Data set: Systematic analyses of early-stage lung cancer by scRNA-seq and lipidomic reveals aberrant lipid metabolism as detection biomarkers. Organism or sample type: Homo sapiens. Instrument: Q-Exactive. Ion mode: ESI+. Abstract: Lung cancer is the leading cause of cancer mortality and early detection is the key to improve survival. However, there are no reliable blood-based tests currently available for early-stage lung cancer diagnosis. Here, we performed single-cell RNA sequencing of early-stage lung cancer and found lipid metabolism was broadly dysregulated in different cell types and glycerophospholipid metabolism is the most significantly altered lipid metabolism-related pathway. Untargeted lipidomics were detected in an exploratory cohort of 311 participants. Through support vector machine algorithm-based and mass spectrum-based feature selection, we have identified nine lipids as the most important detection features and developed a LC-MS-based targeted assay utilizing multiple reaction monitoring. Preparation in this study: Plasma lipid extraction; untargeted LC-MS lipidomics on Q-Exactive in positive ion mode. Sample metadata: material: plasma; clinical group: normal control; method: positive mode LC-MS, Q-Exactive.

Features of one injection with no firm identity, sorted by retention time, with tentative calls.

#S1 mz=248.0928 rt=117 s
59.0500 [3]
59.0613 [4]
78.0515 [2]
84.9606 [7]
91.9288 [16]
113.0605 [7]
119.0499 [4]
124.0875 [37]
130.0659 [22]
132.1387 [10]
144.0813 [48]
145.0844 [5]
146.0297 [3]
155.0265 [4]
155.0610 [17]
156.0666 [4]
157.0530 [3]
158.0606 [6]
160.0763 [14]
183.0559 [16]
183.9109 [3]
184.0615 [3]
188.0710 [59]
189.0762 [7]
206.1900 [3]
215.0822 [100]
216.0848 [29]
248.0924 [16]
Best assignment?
Small ions: 130.0659 C9H8N+.

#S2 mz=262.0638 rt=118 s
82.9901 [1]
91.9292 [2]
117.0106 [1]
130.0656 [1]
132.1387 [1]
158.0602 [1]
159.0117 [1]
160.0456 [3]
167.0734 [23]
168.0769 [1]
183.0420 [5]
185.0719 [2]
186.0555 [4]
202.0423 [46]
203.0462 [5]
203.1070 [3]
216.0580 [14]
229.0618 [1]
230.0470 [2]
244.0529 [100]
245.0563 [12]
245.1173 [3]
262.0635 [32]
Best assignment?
[M+H]+ of C14H12ClNO2, probably 3-(4-chlorophenyl)-3-pyridin-2-ylpropanoic acid, O=C(O)CC(c1ccc(Cl)cc1)c1ccccn1.
Candidates for C14H12ClNO2 [M+H]+, with the chance of each: 3-(4-chlorophenyl)-3-pyridin-2-ylpropanoic acid, O=C(O)CC(c1ccc(Cl)cc1)c1ccccn1: 0.77; none of these: 0.23
Peak assignments: m/z 202.0423 C12H9ClN+ from *C(c1ccc(Cl)cc1)c1ccccn1; m/z 216.0580 C13H11ClN+ (loss of CH2O2); m/z 244.0529 C14H11ClNO+ (loss of H2O); m/z 262.0635 C14H13ClNO2+ precursor

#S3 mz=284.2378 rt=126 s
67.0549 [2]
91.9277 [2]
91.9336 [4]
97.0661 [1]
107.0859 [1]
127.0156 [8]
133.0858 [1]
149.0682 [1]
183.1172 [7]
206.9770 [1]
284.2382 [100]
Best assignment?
Small ions: 107.0859 C8H11+, 67.0549 C5H7+.

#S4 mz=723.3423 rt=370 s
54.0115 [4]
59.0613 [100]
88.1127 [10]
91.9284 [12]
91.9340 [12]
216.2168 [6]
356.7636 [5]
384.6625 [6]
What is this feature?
Small ions: 88.1127 C5H14N+, 59.0613 C2H7N2+.

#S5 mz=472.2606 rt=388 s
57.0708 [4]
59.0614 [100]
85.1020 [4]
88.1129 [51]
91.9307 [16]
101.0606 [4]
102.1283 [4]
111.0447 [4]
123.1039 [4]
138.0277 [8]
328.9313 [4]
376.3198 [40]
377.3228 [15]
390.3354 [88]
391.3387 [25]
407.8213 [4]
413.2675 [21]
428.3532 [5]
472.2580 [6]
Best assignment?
Small ions: 88.1129 C5H14N+, 59.0614 C2H7N2+.

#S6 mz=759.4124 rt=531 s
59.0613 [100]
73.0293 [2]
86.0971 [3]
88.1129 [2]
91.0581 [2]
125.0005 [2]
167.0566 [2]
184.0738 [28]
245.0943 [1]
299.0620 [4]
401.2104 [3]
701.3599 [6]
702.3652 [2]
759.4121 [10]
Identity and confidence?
Ion formula probably C38H63O15+. The call may need more than this one scan. Some main peaks are unassigned, so the spectrum may be mixed.

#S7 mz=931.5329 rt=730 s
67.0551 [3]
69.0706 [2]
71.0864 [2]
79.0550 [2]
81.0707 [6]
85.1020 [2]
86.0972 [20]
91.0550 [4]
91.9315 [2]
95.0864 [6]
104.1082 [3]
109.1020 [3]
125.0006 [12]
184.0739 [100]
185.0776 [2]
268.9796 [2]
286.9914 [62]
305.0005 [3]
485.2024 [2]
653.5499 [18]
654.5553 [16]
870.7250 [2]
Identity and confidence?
Small ions: 95.0864 C7H11+, 86.0972 C5H12N+, 81.0707 C6H9+.

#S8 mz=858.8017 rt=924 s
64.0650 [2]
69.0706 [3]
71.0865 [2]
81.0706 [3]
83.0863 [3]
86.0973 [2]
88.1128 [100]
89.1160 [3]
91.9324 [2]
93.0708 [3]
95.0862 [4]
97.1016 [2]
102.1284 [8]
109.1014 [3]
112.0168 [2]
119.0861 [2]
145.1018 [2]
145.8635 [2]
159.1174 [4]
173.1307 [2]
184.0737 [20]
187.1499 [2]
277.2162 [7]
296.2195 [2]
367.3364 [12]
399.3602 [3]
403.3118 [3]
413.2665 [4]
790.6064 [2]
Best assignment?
Small ions: 102.1284 C6H16N+, 88.1128 C5H14N+.

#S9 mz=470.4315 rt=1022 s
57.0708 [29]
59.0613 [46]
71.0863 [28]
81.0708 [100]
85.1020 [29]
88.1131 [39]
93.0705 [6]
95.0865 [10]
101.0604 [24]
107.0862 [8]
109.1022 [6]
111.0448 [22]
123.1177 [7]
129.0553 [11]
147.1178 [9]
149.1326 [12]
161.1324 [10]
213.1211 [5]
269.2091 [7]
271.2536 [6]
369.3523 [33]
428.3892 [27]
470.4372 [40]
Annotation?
Formula candidates: C27H56N3O3+, score 0.31. Precursor loses C3H6 to 428.3892. Small ions: 147.1178 C11H15+, 123.1177 C9H15+, 109.1022 C8H13+, 107.0862 C8H11+, 95.0865 C7H11+, 93.0705 C7H9+, 88.1131 C5H14N+, 85.1020 C6H13+, 81.0708 C6H9+, 71.0863 C5H11+, 59.0613 C2H7N2+, 57.0708 C4H9+.
